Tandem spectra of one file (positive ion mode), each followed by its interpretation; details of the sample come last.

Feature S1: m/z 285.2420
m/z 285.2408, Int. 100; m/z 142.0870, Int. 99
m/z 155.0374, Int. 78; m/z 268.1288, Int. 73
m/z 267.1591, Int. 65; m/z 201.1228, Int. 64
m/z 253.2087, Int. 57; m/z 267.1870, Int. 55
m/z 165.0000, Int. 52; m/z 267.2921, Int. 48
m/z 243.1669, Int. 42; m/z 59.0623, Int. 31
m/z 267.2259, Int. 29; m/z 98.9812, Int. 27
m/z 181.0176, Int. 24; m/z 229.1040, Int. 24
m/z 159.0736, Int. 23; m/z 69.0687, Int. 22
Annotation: Tentative composition C17H33O3+. A better scan would help confirm this. It comes off at 89 s.

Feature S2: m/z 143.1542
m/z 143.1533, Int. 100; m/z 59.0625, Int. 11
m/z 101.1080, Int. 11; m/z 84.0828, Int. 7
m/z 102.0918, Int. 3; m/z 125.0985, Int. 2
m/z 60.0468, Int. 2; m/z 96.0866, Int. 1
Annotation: Losses from the precursor: C3H6 to 101.1080. Tentative composition C8H19N2+. The call may need more than this one scan. It comes off at 127 s.

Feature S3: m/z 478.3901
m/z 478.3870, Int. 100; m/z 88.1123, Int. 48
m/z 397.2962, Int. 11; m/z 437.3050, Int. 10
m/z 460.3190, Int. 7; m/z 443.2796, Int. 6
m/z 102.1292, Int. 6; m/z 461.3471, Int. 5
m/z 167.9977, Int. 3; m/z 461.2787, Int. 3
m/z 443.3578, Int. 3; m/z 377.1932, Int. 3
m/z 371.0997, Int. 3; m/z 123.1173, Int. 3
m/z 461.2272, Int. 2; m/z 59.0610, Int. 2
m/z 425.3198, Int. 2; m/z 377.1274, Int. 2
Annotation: Tentative composition C29H52NO4+. Class: Steroids and steroid derivatives. It comes off at 156 s.

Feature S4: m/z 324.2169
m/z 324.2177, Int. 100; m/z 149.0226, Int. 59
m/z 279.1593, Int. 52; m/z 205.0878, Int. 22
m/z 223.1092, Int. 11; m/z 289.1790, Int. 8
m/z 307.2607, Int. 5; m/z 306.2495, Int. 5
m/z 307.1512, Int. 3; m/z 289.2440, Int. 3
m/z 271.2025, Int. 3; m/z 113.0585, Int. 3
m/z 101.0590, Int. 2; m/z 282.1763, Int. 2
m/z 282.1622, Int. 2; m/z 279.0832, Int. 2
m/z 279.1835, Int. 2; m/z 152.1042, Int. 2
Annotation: Losses from the precursor: H2O + NH3 to 289.1790, C2H7N to 279.1593. Tentative composition C18H30NO4+. A better scan would help confirm this. It comes off at 117 s.

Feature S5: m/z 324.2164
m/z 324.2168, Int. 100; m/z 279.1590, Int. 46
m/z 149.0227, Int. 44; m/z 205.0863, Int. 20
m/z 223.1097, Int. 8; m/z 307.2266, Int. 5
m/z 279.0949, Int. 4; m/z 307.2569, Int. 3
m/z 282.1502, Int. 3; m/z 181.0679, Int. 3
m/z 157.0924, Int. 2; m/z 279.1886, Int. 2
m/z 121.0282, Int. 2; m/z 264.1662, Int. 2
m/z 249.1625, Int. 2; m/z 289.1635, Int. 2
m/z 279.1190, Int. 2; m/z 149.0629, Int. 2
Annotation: Losses from the precursor: C2H7N to 279.1590. Tentative composition C18H30NO4+. A better scan would help confirm this. It comes off at 107 s.

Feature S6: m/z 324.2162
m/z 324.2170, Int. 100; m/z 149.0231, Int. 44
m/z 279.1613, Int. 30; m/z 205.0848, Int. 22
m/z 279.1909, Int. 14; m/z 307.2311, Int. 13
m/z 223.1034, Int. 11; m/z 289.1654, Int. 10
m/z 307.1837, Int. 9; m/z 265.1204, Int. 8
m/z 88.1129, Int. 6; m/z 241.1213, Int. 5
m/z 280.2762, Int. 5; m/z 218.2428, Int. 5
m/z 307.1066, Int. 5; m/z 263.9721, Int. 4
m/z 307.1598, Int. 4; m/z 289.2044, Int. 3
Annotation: Tentative composition C18H30NO4+. A better scan would help confirm this. It comes off at 57 s.

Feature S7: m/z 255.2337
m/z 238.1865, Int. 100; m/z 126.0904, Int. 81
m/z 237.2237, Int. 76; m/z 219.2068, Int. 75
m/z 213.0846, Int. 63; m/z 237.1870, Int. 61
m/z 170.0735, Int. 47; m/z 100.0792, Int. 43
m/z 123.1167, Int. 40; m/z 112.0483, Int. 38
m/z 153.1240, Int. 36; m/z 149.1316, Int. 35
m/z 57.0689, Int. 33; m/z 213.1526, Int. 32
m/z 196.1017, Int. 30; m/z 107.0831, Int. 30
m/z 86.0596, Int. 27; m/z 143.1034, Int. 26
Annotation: Losses from the precursor: H2O to 237.2237. Ion formula C16H31O2+; adduct and structure open. A better scan would help confirm this. It comes off at 110 s.

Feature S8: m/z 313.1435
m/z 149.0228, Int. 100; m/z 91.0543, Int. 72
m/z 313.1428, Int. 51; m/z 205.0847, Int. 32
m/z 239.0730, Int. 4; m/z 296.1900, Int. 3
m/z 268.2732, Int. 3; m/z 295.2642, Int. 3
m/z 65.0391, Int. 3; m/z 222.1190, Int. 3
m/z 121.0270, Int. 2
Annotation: Tentative composition C19H21O4+. This ion alone may not settle the call. It comes off at 84 s.

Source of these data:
Source: Mus musculus
This injection: method: QTOF positive mode; treatment: adipocyte conditioned medium, BSA; material: macrophages; genotype: RAGE knockout
Title: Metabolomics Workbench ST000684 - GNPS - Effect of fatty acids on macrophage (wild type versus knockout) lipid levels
Keywords: Metabolomics Workbench, ST000684, MS analysis
